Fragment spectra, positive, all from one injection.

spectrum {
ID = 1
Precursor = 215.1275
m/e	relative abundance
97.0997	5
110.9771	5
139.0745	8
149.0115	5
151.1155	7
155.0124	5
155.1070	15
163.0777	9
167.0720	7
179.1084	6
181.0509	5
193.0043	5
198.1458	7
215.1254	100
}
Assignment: Mass differences fit C2H4O2 to 155.1070. Fragments with one fitting formula: 155.1070 C9H15O2+. No confident formula. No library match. It comes off at 2.0 min.

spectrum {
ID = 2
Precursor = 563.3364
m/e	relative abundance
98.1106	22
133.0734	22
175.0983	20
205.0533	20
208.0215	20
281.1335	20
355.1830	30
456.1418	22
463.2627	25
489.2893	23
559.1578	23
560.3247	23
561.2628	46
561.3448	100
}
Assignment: No confident formula. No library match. It comes off at 4.4 min.

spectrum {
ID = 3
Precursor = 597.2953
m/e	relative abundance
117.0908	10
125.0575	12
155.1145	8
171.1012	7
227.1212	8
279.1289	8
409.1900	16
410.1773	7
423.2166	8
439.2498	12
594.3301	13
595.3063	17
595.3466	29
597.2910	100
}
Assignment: Fragments with one fitting formula: 171.1012 C9H15O3+, 117.0908 C6H13O2+. No confident formula. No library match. It comes off at 4.7 min.

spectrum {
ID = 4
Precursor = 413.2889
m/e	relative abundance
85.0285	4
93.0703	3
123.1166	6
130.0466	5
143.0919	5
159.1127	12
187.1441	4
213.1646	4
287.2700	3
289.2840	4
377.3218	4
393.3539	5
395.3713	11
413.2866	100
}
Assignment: Fragments with one fitting formula: 159.1127 C7H15N2O2+, 143.0919 C5H11N4O+, 123.1166 C9H15+, 93.0703 C7H9+, 85.0285 C4H5O2+. No confident formula. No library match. It comes off at 6.8 min.

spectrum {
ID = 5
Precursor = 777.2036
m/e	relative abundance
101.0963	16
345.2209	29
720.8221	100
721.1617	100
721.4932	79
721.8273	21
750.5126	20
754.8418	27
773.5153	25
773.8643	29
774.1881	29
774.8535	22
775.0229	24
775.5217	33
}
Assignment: Fragments with one fitting formula: 101.0963 C6H13O+. No confident formula. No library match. It comes off at 9.9 min.
